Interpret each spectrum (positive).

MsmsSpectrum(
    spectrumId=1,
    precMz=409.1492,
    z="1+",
    ions=[(409.147,100,"C20H25O9+ precursor"),(391.134,28),(345.133,20,"C19H21O6+ (loss of CH2O2 + H2O)"),(299.128,18,"C18H19O4+ (loss of C2H6O5)"),(391.187,17),(373.124,16),(363.144,16,"C19H23O7+ (loss of CH2O2)"),(345.170,14),(229.122,14,"C15H17O2+ (loss of C5H8O7)"),(327.128,13),(327.154,13),(285.116,13),(373.171,12),(285.143,12)]
)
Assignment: C20H25O9+; most likely C20H24O9 as [M+H]+. No structure assigned. RT = 5.1 min

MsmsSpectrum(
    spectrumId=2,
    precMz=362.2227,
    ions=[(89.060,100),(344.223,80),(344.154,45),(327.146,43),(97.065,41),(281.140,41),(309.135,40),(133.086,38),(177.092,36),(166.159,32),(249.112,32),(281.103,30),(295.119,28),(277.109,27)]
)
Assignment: Reads as metal adduct ion. RT = 5.0 min

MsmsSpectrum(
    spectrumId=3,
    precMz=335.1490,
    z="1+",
    ions=[(335.149,100,"C18H23O6+ precursor"),(317.140,29),(271.133,23,"C17H19O3+ (loss of CH2O2 + H2O)"),(229.122,21,"C15H17O2+ (loss of C3H6O4)"),(243.137,17,"C16H19O2+ (loss of C2H4O4)"),(289.144,16,"C17H21O4+ (loss of CH2O2)"),(303.132,14),(299.129,14,"C18H19O4+ (loss of 2 H2O)"),(225.128,14,"C16H17O+ (loss of C2H6O5)"),(187.112,13,"C13H15O+ (loss of C5H8O5)"),(211.112,12,"C15H15O+ (loss of C3H8O5)"),(171.117,11,"C13H15+ (loss of C5H8O6)"),(143.086,11,"C11H11+ (loss of C7H12O6)"),(257.116,11)]
)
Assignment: C18H23O6+; most likely C18H22O6 as [M+H]+. No structure assigned. RT = 5.1 min

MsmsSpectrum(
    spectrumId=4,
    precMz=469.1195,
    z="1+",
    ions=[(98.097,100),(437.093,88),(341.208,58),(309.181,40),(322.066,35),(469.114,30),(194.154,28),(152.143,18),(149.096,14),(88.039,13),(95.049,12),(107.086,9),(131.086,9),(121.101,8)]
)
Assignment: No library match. No confident formula. Losses from the precursor: CH4O to 437.093. By mass alone: 152.143 C10H18N+, 149.096 C10H13O+, 131.086 C10H11+, 121.101 C9H13+, 107.086 C8H11+, 98.097 C6H12N+, 95.049 C6H7O+, 88.039 C3H6NO2+. RT = 5.1 min

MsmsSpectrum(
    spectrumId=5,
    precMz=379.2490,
    ions=[(89.060,100),(133.086,58),(177.112,26),(361.128,21),(361.167,20),(333.134,18),(80.055,17),(315.123,16),(343.155,15),(315.159,12),(102.068,12),(87.044,11,"C4H7O2+"),(269.153,11),(255.138,11)]
)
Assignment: Ion formula probably C22H35O5+. RT = 5.0 min

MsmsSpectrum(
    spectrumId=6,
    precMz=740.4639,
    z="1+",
    ions=[(89.060,100,"C4H9O2+"),(133.086,71,"C6H13O3+"),(87.044,21,"C4H7O2+"),(177.113,17,"C8H17O4+"),(723.424,4),(134.047,3)]
)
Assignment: Likely HO-PEG16-OH, OCCOCCOCCOCCOCCOCCOCCOCCOCCOCCOCCOCCOCCOCCOCCOCCO (C32H66O17, [M+NH4]+). Class: Organooxygen compounds. RT = 5.0 min.
Ranked candidates for C32H66O17 [M+NH4]+: 0.83 HO-PEG16-OH, OCCOCCOCCOCCOCCOCCOCCOCCOCCOCCOCCOCCOCCOCCOCCOCCO | 0.17 not listed

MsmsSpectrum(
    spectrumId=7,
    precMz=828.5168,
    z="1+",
    ions=[(89.060,100,"C4H9O2+"),(133.086,76,"C6H13O3+"),(87.044,19,"C4H7O2+"),(177.112,17,"C8H17O4+"),(528.359,8),(408.730,7),(371.991,7),(131.071,6,"C6H11O3+")]
)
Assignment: [M+NH4]+ of C36H74O19; best candidate, uncertain: OCCOCCOCCOCCOCCOCCOCCOCCOCCOCCOCCOCCOCCOCCOCCOCCOCCOCCO. Class: Organooxygen compounds. RT = 5.2 min.
Ranked candidates for C36H74O19 [M+NH4]+: 0.69 OCCOCCOCCOCCOCCOCCOCCOCCOCCOCCOCCOCCOCCOCCOCCOCCOCCOCCO | 0.31 not listed

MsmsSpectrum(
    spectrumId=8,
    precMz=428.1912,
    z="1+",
    ions=[(393.156,100),(375.144,60,"C20H23O7+ (loss of 2 H2O + NH3)"),(347.149,53,"C19H23O6+ (loss of CH7NO3)"),(329.138,45,"C19H21O5+ (loss of CH9NO4)"),(301.143,37,"C18H21O4+ (loss of C2H9NO5)"),(411.168,35),(365.161,35,"C19H25O7+ (loss of CH5NO2)"),(333.133,33,"C18H21O6+ (loss of C2H9NO3)"),(287.128,29,"C17H19O4+ (loss of C3H11NO5)"),(357.132,28),(315.122,27,"C18H19O5+ (loss of C2H11NO4)"),(347.112,23,"C18H19O7+ (loss of C2H11NO2)"),(283.133,22,"C18H19O3+ (loss of C2H11NO6)"),(365.120,21)]
)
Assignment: C20H30NO9+; most likely C20H26O9 as [M+NH4]+. No structure assigned. RT = 5.1 min

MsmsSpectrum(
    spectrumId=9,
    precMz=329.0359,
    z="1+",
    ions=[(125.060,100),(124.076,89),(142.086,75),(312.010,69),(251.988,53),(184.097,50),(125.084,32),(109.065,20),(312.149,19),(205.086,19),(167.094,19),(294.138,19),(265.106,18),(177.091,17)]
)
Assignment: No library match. Tentative formulas, best first: C13H14ClN2O4S+ (74% of fragment height); C14H14KN2O3S+ (70% of fragment height). The first would be C13H13ClN2O4S as [M+H]+. If C13H14ClN2O4S+: peaks explained: 312.010 C13H11ClNO4S+, 251.988 C11H7ClNO2S+, 205.086 C12H13O3+, 177.091 C11H13O2+, 142.086 C7H12NO2+, 125.060 C7H9O2+, 124.076 C7H10NO+, 109.065 C7H9O+. Losses from the precursor: NH3 to 312.010. RT = 4.9 min

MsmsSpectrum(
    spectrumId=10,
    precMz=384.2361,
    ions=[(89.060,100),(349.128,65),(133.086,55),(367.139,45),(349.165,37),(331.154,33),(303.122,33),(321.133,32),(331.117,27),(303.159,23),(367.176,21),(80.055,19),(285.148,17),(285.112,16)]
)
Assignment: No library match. No confident formula. By mass alone: 133.086 C6H13O3+, 89.060 C4H9O2+. RT = 5.1 min

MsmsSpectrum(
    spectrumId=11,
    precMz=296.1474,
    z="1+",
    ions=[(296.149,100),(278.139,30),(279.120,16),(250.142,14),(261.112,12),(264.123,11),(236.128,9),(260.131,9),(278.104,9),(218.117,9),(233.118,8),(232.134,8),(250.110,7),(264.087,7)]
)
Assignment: Composition C13H23NNaO5+; not identified further. This ion alone may not settle the call. RT = 5.0 min

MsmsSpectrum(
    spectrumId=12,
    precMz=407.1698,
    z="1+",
    ions=[(407.170,100,"C21H27O8+ precursor"),(389.162,32),(343.155,25,"C20H23O5+ (loss of CH2O2 + H2O)"),(371.149,23,"C21H23O6+ (loss of 2 H2O)"),(89.060,20,"C4H9O2+"),(325.144,18,"C20H21O4+ (loss of CH6O4)"),(297.149,14,"C19H21O3+ (loss of C2H6O5)"),(269.118,14,"C17H17O3+ (loss of C4H10O5)"),(389.121,14),(255.138,13,"C17H19O2+ (loss of C4H8O6)"),(361.166,12,"C20H25O6+ (loss of CH2O2)"),(301.143,12,"C18H21O4+ (loss of C3H6O4)"),(361.127,12),(311.128,12,"C19H19O4+ (loss of C2H8O4)")]
)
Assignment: C21H27O8+; most likely C21H26O8 as [M+H]+. No structure assigned. Class: Prenol lipids. RT = 5.2 min.
Ranked candidates for C21H26O8 [M+H]+: 0.06 CC1=CC(=O)C(O)C2(C)C1CC1OC(=O)CC3(O)C4(C)OCC13C2C(=CO)C4O | 0.04 C=C1C(O)C2(O)OCC34C(CC5C(C)=CC(=O)C(O)C5(C)C23)OC(=O)C(OC)C14 | 0.04 Ailantinol A, COC(=O)C(C)C1CC(=O)OC2CC3C(C)=CC(=O)C(O)C3(C)C3C(=O)OCC213 | 0.86 not listed

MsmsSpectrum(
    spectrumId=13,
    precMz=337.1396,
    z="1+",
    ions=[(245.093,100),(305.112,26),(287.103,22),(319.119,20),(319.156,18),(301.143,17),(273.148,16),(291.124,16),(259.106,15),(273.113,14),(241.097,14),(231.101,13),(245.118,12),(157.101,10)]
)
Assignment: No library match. Tentative formulas, best first: C16H21N2O6+ (69% of fragment height). By mass alone: 157.101 C12H13+. RT = 5.0 min

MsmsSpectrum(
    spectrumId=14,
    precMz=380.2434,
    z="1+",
    ions=[(380.245,100,"C21H34NO5+ precursor"),(89.060,84),(133.086,49),(363.143,18),(182.058,16,"C9H10O4+•"),(345.135,15),(80.055,15),(362.162,14),(134.089,12),(177.112,12),(102.068,10),(90.063,9),(345.172,8),(317.140,8)]
)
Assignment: Ion formula probably C21H34NO5+. RT = 5.0 min

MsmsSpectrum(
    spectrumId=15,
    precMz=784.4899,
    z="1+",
    ions=[(89.060,100,"C4H9O2+"),(133.086,69,"C6H13O3+"),(87.044,20,"C4H7O2+"),(177.112,18,"C8H17O4+"),(131.071,6,"C6H11O3+"),(175.097,4),(221.139,3)]
)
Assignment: Likely HO-PEG17-OH, OCCOCCOCCOCCOCCOCCOCCOCCOCCOCCOCCOCCOCCOCCOCCOCCOCCO (C34H70O18, [M+NH4]+). Class: Organooxygen compounds. RT = 5.1 min.
Ranked candidates for C34H70O18 [M+NH4]+: 0.87 HO-PEG17-OH, OCCOCCOCCOCCOCCOCCOCCOCCOCCOCCOCCOCCOCCOCCOCCOCCOCCO | 0.13 not listed

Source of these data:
Source given for the study: environmental samples
MS platform: Q Exactive
This injection: extract: PPL solid-phase extraction, methanol eluate; setting: dark incubation experiment; material: seawater dissolved organic matter extract
Title: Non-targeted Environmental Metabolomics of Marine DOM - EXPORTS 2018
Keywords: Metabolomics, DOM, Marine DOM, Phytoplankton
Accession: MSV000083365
